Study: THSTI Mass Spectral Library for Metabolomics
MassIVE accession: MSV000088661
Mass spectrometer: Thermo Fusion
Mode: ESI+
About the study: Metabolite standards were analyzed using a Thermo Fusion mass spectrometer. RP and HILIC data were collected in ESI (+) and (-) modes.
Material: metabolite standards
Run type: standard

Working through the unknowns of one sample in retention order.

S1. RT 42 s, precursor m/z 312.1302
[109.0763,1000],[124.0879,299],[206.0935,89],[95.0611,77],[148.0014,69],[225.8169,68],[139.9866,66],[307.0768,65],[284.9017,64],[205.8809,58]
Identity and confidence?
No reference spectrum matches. Formula: undetermined.

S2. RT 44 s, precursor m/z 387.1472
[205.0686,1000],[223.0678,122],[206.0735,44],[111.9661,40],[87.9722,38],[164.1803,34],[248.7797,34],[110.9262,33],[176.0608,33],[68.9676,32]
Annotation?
Tentative composition C12H28NaO12+. This ion alone may not settle the call.
Peaks: 205.0686 C6H14NaO6+

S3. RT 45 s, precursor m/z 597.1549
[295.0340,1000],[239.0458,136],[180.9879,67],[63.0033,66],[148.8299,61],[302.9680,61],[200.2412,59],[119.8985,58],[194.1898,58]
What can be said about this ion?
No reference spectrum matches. Candidate ion formulas, none certain: C21H35NaO16P+, score 0.12.

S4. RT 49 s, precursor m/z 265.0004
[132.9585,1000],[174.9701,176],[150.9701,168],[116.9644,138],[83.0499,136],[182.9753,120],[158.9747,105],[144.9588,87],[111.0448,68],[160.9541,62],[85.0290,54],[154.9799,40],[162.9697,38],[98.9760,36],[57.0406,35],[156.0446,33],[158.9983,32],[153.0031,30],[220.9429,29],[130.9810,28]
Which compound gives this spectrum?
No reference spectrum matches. Formula: undetermined. Losses from the precursor: C5H8O4 to 132.9585.

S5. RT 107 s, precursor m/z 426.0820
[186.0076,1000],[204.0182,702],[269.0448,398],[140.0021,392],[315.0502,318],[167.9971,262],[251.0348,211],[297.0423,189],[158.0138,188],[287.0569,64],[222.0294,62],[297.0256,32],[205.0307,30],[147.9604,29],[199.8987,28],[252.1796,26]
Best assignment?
Likely metal adduct ion.

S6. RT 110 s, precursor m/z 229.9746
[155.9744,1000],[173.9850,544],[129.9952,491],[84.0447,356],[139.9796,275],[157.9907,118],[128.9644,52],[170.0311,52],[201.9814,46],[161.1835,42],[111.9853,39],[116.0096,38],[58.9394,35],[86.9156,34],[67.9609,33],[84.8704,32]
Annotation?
Likely inorganic or metal-containing ion.

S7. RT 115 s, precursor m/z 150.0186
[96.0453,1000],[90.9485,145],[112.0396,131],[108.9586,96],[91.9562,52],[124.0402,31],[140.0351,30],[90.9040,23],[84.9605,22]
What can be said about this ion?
Tentative composition C7H4NO3+. This spectrum alone may not be enough to confirm it. Much of the strong signal is not assigned to this ion.

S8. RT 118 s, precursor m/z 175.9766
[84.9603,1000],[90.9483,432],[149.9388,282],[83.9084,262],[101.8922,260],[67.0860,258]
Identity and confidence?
Likely inorganic or metal-containing ion.

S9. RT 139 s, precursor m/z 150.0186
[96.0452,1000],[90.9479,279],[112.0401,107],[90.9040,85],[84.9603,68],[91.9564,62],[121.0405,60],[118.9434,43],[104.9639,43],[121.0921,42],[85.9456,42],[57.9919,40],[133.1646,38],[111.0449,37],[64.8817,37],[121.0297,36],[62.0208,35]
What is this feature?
Composition C7H4NO3+; not identified further. This ion alone may not settle the call. Much of the strong signal is not assigned to this ion.

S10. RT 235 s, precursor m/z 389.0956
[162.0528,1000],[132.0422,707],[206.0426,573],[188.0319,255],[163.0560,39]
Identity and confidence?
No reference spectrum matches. Candidate ion formulas, none certain: C16H18N2NaO8+, score 0.38.

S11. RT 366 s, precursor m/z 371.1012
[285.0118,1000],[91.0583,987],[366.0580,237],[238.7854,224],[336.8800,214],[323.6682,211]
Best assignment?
Likely siloxane background ion. A better scan would help confirm this.

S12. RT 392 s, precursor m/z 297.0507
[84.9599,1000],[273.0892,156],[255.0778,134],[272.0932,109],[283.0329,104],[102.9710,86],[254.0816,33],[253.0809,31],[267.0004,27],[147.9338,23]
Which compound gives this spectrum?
Likely inorganic or metal-containing ion.

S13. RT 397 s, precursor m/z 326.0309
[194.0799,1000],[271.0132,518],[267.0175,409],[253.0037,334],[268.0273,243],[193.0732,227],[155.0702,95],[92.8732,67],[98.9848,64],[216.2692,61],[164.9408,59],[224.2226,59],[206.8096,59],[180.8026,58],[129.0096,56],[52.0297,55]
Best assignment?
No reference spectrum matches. Candidate ion formulas, none certain: C11H13NNaO7S+, score 0.12.

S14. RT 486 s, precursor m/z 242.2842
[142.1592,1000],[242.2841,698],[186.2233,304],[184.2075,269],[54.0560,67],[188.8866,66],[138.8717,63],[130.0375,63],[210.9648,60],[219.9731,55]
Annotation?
Tentative composition C16H36N+. This spectrum alone may not be enough to confirm it.
Chance of each structure for C16H36N [M]+: Tetrabutylammonium, CCCC[N+](CCCC)(CCCC)CCCC: 0.49; something else: 0.51
Peaks: 142.1592 C9H20N+; 184.2075 C12H26N+ (loss of C4H10); 242.2841 precursor

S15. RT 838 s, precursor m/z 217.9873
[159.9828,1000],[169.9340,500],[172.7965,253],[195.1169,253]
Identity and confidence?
Likely inorganic or metal-containing ion.
